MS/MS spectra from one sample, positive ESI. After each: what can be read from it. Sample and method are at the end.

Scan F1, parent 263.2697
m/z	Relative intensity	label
104.9926	77
132.1387	999	C7H18NO+
Interpretation: Best ion formula, uncertain: C14H35N2O2+. Eluted at 32.0 min.

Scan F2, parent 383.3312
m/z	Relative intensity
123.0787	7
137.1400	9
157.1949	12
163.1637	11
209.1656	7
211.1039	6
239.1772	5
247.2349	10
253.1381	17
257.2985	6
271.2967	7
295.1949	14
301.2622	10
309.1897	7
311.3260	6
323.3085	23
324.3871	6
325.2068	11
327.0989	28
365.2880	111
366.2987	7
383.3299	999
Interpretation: Best ion formula, uncertain: C27H43O+. This scan alone may not settle the call. Eluted at 32.3 min.

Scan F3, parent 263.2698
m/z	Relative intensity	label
104.9924	91
132.1386	999	C7H18NO+
Interpretation: Best ion formula, uncertain: C14H35N2O2+. Eluted at 32.6 min.

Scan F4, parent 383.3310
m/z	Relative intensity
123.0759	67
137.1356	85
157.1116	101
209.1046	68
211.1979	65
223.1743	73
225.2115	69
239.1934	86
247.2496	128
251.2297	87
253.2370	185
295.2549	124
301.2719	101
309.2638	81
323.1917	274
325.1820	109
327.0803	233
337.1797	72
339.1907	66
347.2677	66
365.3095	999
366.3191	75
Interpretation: Best ion formula, uncertain: C27H43O+. This scan alone may not settle the call. Eluted at 32.7 min.

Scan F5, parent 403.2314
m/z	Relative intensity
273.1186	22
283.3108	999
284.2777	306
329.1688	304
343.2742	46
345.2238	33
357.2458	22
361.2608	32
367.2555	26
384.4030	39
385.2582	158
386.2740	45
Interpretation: Best ion formula, uncertain: C20H35O8+. This scan alone may not settle the call. Some main peaks are unassigned, so the spectrum may be mixed. Eluted at 32.8 min.

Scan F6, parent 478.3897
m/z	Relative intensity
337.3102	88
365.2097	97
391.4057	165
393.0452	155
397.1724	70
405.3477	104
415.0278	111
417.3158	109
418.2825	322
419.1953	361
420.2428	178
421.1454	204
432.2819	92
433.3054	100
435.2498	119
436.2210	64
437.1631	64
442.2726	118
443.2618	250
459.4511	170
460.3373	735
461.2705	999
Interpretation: Best ion formula, uncertain: C29H52NO4+. Eluted at 32.8 min.

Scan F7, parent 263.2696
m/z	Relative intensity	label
104.9924	99
132.1386	999	C7H18NO+
Interpretation: Best ion formula, uncertain: C14H35N2O2+. Eluted at 33.8 min.

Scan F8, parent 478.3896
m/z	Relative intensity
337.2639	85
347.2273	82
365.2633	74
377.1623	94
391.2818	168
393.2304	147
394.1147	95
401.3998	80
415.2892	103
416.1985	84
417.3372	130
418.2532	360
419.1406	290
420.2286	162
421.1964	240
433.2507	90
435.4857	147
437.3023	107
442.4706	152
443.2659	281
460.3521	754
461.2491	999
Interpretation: Best ion formula, uncertain: C29H52NO4+. This scan alone may not settle the call. Eluted at 34.0 min.

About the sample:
Organism: Homo sapiens
Instrument: LTQ Velos ETD
Clinical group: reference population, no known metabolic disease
Material: blood plasma
Method: LC-MS/MS lipidomics positive mode
Title: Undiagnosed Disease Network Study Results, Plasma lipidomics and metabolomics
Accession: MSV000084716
